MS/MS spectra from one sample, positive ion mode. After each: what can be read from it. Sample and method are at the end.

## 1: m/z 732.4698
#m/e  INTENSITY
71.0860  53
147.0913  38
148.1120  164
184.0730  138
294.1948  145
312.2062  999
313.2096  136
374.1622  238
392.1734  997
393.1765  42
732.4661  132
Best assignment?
Low-mass fragments fit 148.1120 C10H14N+, 71.0860 C5H11+. Formula: undetermined. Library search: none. Elutes at 8.4 min.

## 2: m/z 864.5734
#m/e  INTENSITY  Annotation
86.0964  553  C5H12N+
124.9997  74
146.9815  204  C2H5NaO4P+
184.0733  999
681.5079  188
What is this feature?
Best ion formula, uncertain: C46H84NNaO10P+. This ion alone may not settle the call. Elutes at 8.3 min.

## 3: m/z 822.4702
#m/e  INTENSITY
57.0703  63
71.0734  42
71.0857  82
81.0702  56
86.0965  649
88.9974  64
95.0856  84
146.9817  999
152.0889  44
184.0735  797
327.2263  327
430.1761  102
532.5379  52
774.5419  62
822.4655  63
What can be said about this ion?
Low-mass fragments fit 95.0856 C7H11+, 86.0965 C5H12N+, 81.0702 C6H9+, 71.0857 C5H11+, 57.0703 C4H9+. Formula: undetermined. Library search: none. Elutes at 7.9 min.

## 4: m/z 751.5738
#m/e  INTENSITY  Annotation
51.0624  47
86.0964  703  C5H12N+
86.8731  50
116.8518  58
146.9818  404
184.0733  999  C5H15NO4P+
409.0128  64
568.5059  278
Annotation?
Likely the lipid SM 38:5;O2 (C43H79N2O6P, [M+H]+). Elutes at 9.1 min.

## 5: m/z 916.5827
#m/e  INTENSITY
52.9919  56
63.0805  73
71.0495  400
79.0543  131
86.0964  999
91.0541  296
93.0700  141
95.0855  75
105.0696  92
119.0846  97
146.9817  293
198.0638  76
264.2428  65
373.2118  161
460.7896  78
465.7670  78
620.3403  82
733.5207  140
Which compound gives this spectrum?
Low-mass fragments fit 105.0696 C8H9+, 95.0855 C7H11+, 93.0700 C7H9+, 91.0541 C7H7+, 86.0964 C5H12N+, 79.0543 C6H7+, 71.0495 C4H7O+. Commonly read as 91.0541 (benzyl or tropylium), 86.0964 (leucine or isoleucine immonium), though other structures fit. Formula: undetermined. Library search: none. Elutes at 7.7 min.

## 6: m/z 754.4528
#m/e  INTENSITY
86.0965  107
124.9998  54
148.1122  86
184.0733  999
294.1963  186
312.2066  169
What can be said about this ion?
Low-mass fragments fit 148.1122 C10H14N+, 86.0965 C5H12N+. Formula: undetermined. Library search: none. Elutes at 8.4 min.

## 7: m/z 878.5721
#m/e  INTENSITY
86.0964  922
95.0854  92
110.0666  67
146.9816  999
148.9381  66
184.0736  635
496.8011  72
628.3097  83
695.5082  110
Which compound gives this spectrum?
Low-mass fragments fit 95.0854 C7H11+, 86.0964 C5H12N+. Formula: undetermined. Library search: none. Elutes at 8.8 min.
